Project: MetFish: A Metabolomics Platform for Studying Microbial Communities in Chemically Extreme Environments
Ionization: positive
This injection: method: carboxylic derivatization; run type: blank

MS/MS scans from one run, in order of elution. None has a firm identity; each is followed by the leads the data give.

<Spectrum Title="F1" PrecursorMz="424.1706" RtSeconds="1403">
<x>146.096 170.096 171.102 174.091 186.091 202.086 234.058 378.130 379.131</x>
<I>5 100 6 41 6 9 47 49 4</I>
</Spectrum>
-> Ion C20H30N3O3S2+, likely [M+H]+ of C20H29N3O3S2; structure open. Likely class: Naphthalenes.
Peak formulas, by exact mass: 378.130 C18H24N3O2S2+ (loss of C2H6O) | 234.058 C12H12NO2S+ (loss of C8H18N2OS) | 202.086 C12H12NO2+ | 186.091 C12H12NO+ | 174.091 C11H12NO+ | 170.096 C12H12N+ | 146.096 C10H12N+
Ranked candidates for C20H29N3O3S2 [M+H]+: CN(C)c1cccc2c(S(=O)(=O)NCCCCCNC(=O)CCS)cccc12, p=0.14 | CCOC(=S)NCCCCCNS(=O)(=O)c1cccc2c(N(C)C)cccc12 (in silico), p=0.07 | other, p=0.79

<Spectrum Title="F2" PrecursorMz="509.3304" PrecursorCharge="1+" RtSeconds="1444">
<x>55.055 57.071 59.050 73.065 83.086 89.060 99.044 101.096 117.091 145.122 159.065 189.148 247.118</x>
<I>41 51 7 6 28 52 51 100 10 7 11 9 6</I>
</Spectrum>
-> [M+H]+ of C25H48O10; a weak lead is bis[2-[2-(2-butoxyethoxy)ethoxy]ethyl] pentanedioate, CCCCOCCOCCOCCOC(=O)CCCC(=O)OCCOCCOCCOCCCC or something close to it. Likely class: Carboxylic acids and derivatives.
Peak formulas, by exact mass: 247.118 C11H19O6+ | 189.148 C10H21O3+ | 159.065 C7H11O4+ | 145.122 C8H17O2+ | 117.091 C6H13O2+ | 101.096 C6H13O+ | 99.044 C5H7O2+ | 89.060 C4H9O2+ | 83.086 C6H11+ | 73.065 C4H9O+ | 59.050 C3H7O+ | 57.071 C4H9+ | 55.055 C4H7+
Ranked candidates for C25H48O10 [M+H]+: bis[2-[2-(2-butoxyethoxy)ethoxy]ethyl] pentanedioate, CCCCOCCOCCOCCOC(=O)CCCC(=O)OCCOCCOCCOCCCC, p=0.38 | CCCCOCCOCCOCCOC(=O)CC(C)C(=O)OCCOCCOCCOCCCC (in silico), p=0.03 | other, p=0.59

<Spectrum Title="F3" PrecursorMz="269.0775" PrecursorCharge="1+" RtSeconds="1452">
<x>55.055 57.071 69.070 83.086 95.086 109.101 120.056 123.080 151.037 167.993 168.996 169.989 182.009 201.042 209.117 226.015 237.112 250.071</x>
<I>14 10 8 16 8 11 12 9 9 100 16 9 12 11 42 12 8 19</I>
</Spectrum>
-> Reads as calcium adduct ion (CaC7H19NO7+).
